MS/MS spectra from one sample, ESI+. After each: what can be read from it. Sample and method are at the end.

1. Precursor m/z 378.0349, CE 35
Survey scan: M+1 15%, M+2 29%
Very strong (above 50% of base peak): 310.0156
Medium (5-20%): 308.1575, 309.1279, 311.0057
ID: Likely inorganic or metal-containing ion. This scan alone may not settle the call. Eluted at 18.3 min.

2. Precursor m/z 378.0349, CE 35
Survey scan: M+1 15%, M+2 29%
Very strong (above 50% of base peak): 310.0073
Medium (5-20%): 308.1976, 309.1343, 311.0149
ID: Likely inorganic or metal-containing ion. This scan alone may not settle the call. Eluted at 18.4 min.

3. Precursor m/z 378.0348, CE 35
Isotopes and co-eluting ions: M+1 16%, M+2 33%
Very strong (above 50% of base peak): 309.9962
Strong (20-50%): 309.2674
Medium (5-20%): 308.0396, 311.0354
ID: Likely inorganic or metal-containing ion. This scan alone may not settle the call. Eluted at 18.4 min.

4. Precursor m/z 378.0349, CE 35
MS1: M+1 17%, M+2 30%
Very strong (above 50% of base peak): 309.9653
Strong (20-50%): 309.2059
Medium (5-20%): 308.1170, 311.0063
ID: Likely inorganic or metal-containing ion. This scan alone may not settle the call. Eluted at 18.4 min.

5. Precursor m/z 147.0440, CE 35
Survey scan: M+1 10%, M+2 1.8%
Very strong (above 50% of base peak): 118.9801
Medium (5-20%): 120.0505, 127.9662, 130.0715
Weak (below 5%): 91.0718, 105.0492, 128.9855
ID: Best ion formula, uncertain: C9H7O2+. This scan alone may not settle the call. Some main peaks are unassigned, so the spectrum may be mixed. Eluted at 18.4 min.

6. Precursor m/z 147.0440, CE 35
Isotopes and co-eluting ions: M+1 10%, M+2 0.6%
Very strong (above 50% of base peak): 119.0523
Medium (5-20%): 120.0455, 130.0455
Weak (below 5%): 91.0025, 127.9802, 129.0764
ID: Best ion formula, uncertain: C9H7O2+. This scan alone may not settle the call. Eluted at 18.5 min.

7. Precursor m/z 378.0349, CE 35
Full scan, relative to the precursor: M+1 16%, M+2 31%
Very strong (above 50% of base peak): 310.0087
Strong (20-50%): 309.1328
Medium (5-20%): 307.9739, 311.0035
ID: Likely inorganic or metal-containing ion. This scan alone may not settle the call. Eluted at 18.5 min.

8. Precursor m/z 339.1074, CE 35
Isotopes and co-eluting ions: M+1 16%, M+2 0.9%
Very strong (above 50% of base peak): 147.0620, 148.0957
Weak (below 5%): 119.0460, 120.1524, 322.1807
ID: Likely siloxane background ion. This scan alone may not settle the call. Eluted at 18.5 min.

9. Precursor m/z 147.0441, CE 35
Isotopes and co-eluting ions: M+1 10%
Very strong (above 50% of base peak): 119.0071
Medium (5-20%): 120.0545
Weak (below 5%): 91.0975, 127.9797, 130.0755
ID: Best ion formula, uncertain: C9H7O2+. This scan alone may not settle the call. Some main peaks are unassigned, so the spectrum may be mixed. Eluted at 18.5 min.

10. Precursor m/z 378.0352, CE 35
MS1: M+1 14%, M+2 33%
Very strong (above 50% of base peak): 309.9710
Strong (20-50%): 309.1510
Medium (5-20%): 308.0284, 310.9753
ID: Likely inorganic or metal-containing ion. This scan alone may not settle the call. Eluted at 18.5 min.

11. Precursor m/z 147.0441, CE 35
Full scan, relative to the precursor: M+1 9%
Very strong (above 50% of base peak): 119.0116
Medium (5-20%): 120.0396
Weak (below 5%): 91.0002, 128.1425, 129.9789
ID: Best ion formula, uncertain: C9H7O2+. This scan alone may not settle the call. Eluted at 18.6 min.

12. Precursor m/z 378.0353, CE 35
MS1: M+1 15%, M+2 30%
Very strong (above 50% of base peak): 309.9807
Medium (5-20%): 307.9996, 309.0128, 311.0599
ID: Likely inorganic or metal-containing ion. This scan alone may not settle the call. Eluted at 18.6 min.

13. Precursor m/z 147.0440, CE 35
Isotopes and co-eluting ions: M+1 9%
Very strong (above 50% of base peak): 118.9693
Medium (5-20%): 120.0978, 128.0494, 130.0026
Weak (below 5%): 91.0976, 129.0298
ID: Best ion formula, uncertain: C9H7O2+. This scan alone may not settle the call. Some main peaks are unassigned, so the spectrum may be mixed. Eluted at 18.6 min.

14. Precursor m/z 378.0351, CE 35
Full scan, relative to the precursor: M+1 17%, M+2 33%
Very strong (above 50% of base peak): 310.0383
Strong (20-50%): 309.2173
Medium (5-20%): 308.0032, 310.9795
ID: Likely inorganic or metal-containing ion. This scan alone may not settle the call. Eluted at 18.6 min.

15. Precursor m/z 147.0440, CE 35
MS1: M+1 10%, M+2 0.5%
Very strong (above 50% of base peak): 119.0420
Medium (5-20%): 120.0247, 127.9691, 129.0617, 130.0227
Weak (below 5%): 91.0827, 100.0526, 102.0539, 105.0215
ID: Best ion formula, uncertain: C9H7O2+. This scan alone may not settle the call. Some main peaks are unassigned, so the spectrum may be mixed. Eluted at 18.6 min.

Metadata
Listed for the study as a whole: Jatropha curcas, blank sample
Mass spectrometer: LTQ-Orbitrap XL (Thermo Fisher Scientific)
Sample metadata: tissue: fruit; dev stage: stage 4; organism: Jatropha curcas; isolate: KDRI2022_SE15_JC0004
Dataset: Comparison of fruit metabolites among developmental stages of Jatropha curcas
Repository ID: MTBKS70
